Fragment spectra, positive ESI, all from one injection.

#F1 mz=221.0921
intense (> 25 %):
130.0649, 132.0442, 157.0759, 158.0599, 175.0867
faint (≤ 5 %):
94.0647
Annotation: Tentatively Oxindolylalanine, NC(CC1C(=O)Nc2ccccc21)C(=O)O (C11H12N2O3, [M+H]+). Retention time: 344 s.
Possible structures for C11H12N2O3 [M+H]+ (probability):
  Oxindolylalanine, NC(CC1C(=O)Nc2ccccc21)C(=O)O (57%)
  O=C(O)C1CC2c3ccccc3NOC2N1 (6%)
  O=C(O)C1CC2(O)c3ccccc3NC2N1 (5%)
  none of these (32%)
Assigned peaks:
  m/z 130.0649 C9H8N+ (C2H5NO3 lost)
  m/z 132.0442 C8H6NO+ (C3H7NO2 lost)
  m/z 157.0759 C10H9N2+ (CH2O2 + H2O lost)
  m/z 158.0599 C10H8NO+ (CH5NO2 lost)
  m/z 175.0867 C10H11N2O+ (CH2O2 lost)

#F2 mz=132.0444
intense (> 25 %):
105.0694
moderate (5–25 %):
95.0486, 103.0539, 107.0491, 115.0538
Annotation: Best ion formula, uncertain: C8H6NO+. This scan alone may not settle the call. Some main peaks are unassigned, so the spectrum may be mixed. Retention time: 324 s.

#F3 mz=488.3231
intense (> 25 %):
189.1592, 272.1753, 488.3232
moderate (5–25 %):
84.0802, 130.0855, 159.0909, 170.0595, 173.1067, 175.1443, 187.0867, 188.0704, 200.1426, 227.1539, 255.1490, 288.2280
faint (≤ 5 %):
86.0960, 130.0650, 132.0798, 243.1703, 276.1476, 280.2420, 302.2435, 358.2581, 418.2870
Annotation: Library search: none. Tentative formulas, best first: C26H42N5O4+ (score 0.10, explains 82%). By mass alone: 173.1067 C11H13N2+, 159.0909 C10H11N2+, 130.0855 C6H12NO2+, 130.0650 C9H8N+, 86.0960 C5H12N+, 84.0802 C5H10N+. Retention time: 345 s.

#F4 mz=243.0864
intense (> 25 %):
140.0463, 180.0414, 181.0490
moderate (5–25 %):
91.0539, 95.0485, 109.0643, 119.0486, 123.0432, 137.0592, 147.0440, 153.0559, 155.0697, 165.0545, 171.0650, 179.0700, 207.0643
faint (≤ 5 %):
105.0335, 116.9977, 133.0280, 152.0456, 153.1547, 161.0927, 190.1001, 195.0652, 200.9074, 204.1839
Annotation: Tentatively 2,3-dihydroxy-1-(4-hydroxy-3,5-dimethoxyphenyl)propan-1-one, COc1cc(C(=O)C(O)CO)cc(OC)c1O (C11H14O6, [M+H]+). Class: Organooxygen compounds. Retention time: 315 s.
Possible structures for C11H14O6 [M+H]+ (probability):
  2,3-dihydroxy-1-(4-hydroxy-3,5-dimethoxyphenyl)propan-1-one, COc1cc(C(=O)C(O)CO)cc(OC)c1O (50%)
  3,3-dihydroxy-1-(4-hydroxy-3,5-dimethoxyphenyl)propan-1-one, COc1cc(C(=O)CC(O)O)cc(OC)c1O (6%)
  syringylglycerol, COc1cc(C(=O)OCCO)cc(OC)c1O (3%)
  none of these (41%)
Assigned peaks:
  m/z 91.0539 C7H7+
  m/z 95.0485 C6H7O+
  m/z 105.0335 C7H5O+
  m/z 109.0643 C7H9O+
  m/z 119.0486 C8H7O+
  m/z 123.0432 C7H7O2+
  m/z 133.0280 C8H5O2+
  m/z 137.0592 C8H9O2+
  m/z 140.0463 C7H8O3+•
  m/z 147.0440 C9H7O2+ (C2H8O4 lost)
  m/z 155.0697 C8H11O3+ (C3H4O3 lost)
  m/z 165.0545 C9H9O3+ (C2H6O3 lost)
  m/z 171.0650 C8H11O4+ (C3H4O2 lost)
  m/z 179.0700 C10H11O3+ (CH2O2 + H2O lost)
  m/z 180.0414 C9H8O4+•
  m/z 181.0490 C9H9O4+ (C2H6O2 lost)
  m/z 207.0643 C11H11O4+ (2 H2O lost)

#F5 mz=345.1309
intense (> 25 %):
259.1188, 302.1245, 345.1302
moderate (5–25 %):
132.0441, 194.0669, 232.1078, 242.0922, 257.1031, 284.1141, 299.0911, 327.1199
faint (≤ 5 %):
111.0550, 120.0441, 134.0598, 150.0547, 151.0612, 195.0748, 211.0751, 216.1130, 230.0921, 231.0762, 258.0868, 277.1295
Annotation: Likely calcium adduct ion: CaC11H26N2O6Na+. Retention time: 327 s.

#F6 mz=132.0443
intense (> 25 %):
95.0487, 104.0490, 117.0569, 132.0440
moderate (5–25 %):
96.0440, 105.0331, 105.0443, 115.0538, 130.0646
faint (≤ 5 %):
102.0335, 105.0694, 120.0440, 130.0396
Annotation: Best ion formula, uncertain: C8H6NO+. Possibly formed in the source. Retention time: 344 s.

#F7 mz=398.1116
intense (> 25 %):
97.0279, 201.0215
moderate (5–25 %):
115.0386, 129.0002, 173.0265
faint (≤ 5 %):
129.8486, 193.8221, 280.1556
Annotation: Best ion formula, uncertain: C14H24NO10S+. Retention time: 317 s.
Assigned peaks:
  m/z 97.0279 C5H5O2+
  m/z 115.0386 C5H7O3+
  m/z 129.0002 C5H5O2S+
  m/z 173.0265 C7H9O3S+
  m/z 201.0215 C8H9O4S+

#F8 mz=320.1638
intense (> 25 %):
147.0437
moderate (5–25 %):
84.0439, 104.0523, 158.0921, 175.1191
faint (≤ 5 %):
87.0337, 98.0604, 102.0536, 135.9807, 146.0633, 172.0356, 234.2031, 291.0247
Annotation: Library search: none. Tentative formulas, best first: C13H26N3O4S+ (score 0.65, explains 62%). The first would be C13H25N3O4S as [M+H]+. Assuming C13H26N3O4S+: fragment formulas: 158.0921 C6H12N3O2+, 147.0437 C9H7O2+, 104.0523 C4H10NS+, 84.0439 C4H6NO+. Retention time: 346 s.

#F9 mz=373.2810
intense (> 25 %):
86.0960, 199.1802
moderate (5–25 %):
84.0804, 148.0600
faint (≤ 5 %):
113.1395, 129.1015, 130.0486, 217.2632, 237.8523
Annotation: Likely isoleucylisoleucyllysine, CCC(C)C(N)C(=O)NC(C(=O)NC(CCCCN)C(=O)O)C(C)CC or a close isomer (C18H36N4O4, [M+H]+). Class: Polypeptides. Retention time: 351 s.
Assigned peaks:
  m/z 84.0804 C5H10N+
  m/z 86.0960 C5H12N+
  m/z 129.1015 C6H13N2O+
  m/z 130.0486 C5H8NO3+
  m/z 148.0600 C5H10NO4+
  m/z 199.1802 C11H23N2O+

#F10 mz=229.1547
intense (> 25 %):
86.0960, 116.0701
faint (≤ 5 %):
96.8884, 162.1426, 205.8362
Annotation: [M+H]+ of C11H20N2O3; a weak lead is H-Ile-Pro-OH, CCC(C)C(N)C(=O)N1CCCC1C(=O)O or something close to it. Class: Carboxylic acids and derivatives. Retention time: 315 s.
Possible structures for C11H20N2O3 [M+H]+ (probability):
  H-Ile-Pro-OH, CCC(C)C(N)C(=O)N1CCCC1C(=O)O (28%)
  Leucylproline, CC(C)CC(N)C(=O)N1CCCC1C(=O)O (11%)
  none of these (61%)
Assigned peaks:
  m/z 86.0960 C5H12N+
  m/z 116.0701 C5H10NO2+

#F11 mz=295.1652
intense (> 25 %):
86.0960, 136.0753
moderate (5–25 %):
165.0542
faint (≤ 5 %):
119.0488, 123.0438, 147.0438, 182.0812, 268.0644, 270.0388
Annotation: [M+H]+ of C15H22N2O4; a weak lead is H-Leu-Tyr-OH, CC(C)CC(N)C(=O)NC(Cc1ccc(O)cc1)C(=O)O or something close to it. Class: Carboxylic acids and derivatives. Retention time: 346 s.
Possible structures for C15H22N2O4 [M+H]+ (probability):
  H-Leu-Tyr-OH, CC(C)CC(N)C(=O)NC(Cc1ccc(O)cc1)C(=O)O (65%)
  Ile-Tyr, CCC(C)C(N)C(=O)NC(Cc1ccc(O)cc1)C(=O)O (11%)
  none of these (24%)
Assigned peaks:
  m/z 86.0960 C5H12N+
  m/z 136.0753 C8H10NO+
  m/z 165.0542 C9H9O3+
  m/z 182.0812 C9H12NO3+

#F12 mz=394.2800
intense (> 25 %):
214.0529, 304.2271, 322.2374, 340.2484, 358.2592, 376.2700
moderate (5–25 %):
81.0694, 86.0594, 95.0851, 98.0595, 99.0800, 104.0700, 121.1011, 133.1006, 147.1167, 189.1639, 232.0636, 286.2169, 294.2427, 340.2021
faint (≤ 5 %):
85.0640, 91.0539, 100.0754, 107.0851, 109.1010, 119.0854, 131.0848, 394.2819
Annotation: C19H40NO7+; most likely C19H39NO7 as [M+H]+. No structure assigned. Retention time: 349 s.

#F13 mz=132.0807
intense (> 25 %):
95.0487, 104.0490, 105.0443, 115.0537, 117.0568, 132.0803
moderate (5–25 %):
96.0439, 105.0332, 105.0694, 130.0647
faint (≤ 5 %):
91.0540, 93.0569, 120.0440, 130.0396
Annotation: The ion is C9H10N+. Possibly formed in the source. Retention time: 343 s.
Assigned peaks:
  m/z 104.0490 C7H6N+ (C2H4 lost)
  m/z 105.0694 C8H9+ (HCN lost)
  m/z 115.0537 C9H7+ (NH3 lost)
  m/z 117.0568 C8H7N+•
  m/z 132.0803 precursor

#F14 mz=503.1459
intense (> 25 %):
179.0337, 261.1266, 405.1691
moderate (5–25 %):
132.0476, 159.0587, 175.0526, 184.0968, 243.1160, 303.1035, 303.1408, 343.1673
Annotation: C17H32N2O11PS+; most likely C17H31N2O11PS as [M+H]+. No structure assigned. Class: Carboxylic acids and derivatives. Retention time: 335 s.
Assigned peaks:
  m/z 132.0476 C5H10NOS+
  m/z 159.0587 C6H11N2OS+
  m/z 175.0526 C6H11N2O2S+
  m/z 179.0337 C9H7O4+
  m/z 184.0968 C9H14NO3+
  m/z 243.1160 C11H19N2O2S+
  m/z 261.1266 C11H21N2O3S+
  m/z 343.1673 C16H27N2O4S+

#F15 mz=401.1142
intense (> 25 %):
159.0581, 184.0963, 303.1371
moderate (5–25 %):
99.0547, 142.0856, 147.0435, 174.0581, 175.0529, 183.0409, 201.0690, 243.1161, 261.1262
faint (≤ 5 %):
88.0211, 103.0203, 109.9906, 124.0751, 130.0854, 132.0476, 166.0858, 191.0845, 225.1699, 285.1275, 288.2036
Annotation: Tentatively S-acetylphosphopantotheine, CC(=O)SCCNC(=O)CCNC(=O)C(O)C(C)(C)COP(=O)(O)O (C13H25N2O8PS, [M+H]+). Class: Carboxylic acids and derivatives. Retention time: 345 s.
Possible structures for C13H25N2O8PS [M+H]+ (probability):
  S-acetylphosphopantotheine, CC(=O)SCCNC(=O)CCNC(=O)C(O)C(C)(C)COP(=O)(O)O (69%)
  none of these (31%)
Assigned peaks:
  m/z 99.0547 C4H7N2O+
  m/z 124.0751 C7H10NO+
  m/z 142.0856 C7H12NO2+
  m/z 147.0435 C9H7O2+
  m/z 159.0581 C6H11N2OS+
  m/z 174.0581 C7H12NO2S+
  m/z 175.0529 C6H11N2O2S+
  m/z 183.0409 C5H12O5P+
  m/z 184.0963 C9H14NO3+
  m/z 201.0690 C8H13N2O2S+
  m/z 261.1262 C11H21N2O3S+
  m/z 303.1371 C13H23N2O4S+ (H3PO4 lost)

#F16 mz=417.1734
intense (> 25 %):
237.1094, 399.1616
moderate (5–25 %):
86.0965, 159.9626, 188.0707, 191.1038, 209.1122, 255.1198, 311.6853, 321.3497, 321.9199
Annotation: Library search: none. Formula: undetermined. Neutral losses: H2O to 399.1616, C6H10O5 to 255.1198, C6H12O6 to 237.1094. By mass alone: 86.0965 C5H12N+. Retention time: 341 s.

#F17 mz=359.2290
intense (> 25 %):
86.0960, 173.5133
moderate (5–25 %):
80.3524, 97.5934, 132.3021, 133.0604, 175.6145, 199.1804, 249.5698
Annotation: [M+H]+ of C16H30N4O5; a weak lead is Ile-Leu-Asn, CCC(C)C(N)C(=O)NC(CC(C)C)C(=O)NC(CC(N)=O)C(=O)O or something close to it. Class: Polypeptides. Retention time: 317 s.
Possible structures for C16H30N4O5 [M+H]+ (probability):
  Ile-Leu-Asn, CCC(C)C(N)C(=O)NC(CC(C)C)C(=O)NC(CC(N)=O)C(=O)O (11%)
  Leu-Leu-Asn, CC(C)CC(N)C(=O)NC(CC(C)C)C(=O)NC(CC(N)=O)C(=O)O (6%)
  Leu-Ile-Asn, CCC(C)C(NC(=O)C(N)CC(C)C)C(=O)NC(CC(N)=O)C(=O)O (5%)
  Ile-Ile-Asn, CCC(C)C(N)C(=O)NC(C(=O)NC(CC(N)=O)C(=O)O)C(C)CC (5%)
  none of these (73%)
Assigned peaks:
  m/z 86.0960 C5H12N+
  m/z 133.0604 C4H9N2O3+
  m/z 199.1804 C11H23N2O+

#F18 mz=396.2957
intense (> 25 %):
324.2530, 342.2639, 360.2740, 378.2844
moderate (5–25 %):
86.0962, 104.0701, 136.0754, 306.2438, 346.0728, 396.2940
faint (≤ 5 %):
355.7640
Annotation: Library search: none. Formula: undetermined. Neutral losses: H2O to 378.2844, 2 H2O to 360.2740, 3 H2O to 342.2639. By mass alone: 136.0754 C8H10NO+, 104.0701 C4H10NO2+, 86.0962 C5H12N+. Retention time: 324 s.

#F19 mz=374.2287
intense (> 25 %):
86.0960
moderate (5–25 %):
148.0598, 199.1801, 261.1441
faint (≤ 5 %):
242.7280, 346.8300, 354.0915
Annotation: [M+H]+ of C17H31N3O6; a weak lead is Ile-Leu-Glu, CCC(C)C(N)C(=O)NC(CC(C)C)C(=O)NC(CCC(=O)O)C(=O)O or something close to it. Retention time: 314 s.
Possible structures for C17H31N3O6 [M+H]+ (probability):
  Ile-Ile-Glu, CCC(C)C(N)C(=O)NC(C(=O)NC(CCC(=O)O)C(=O)O)C(C)CC (6%)
  Leu-Leu-Glu, CC(C)CC(N)C(=O)NC(CC(C)C)C(=O)NC(CCC(=O)O)C(=O)O (6%)
  Ile-Leu-Glu, CCC(C)C(N)C(=O)NC(CC(C)C)C(=O)NC(CCC(=O)O)C(=O)O (5%)
  none of these (83%)
Assigned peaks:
  m/z 86.0960 C5H12N+
  m/z 148.0598 C5H10NO4+
  m/z 199.1801 C11H23N2O+
  m/z 261.1441 C11H21N2O5+

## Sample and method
Acquired on: Orbitrap Fusion
Method: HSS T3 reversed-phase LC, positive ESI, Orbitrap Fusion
Run type: pooled QC
Project: Sorghum Root Metabolomics
Accession: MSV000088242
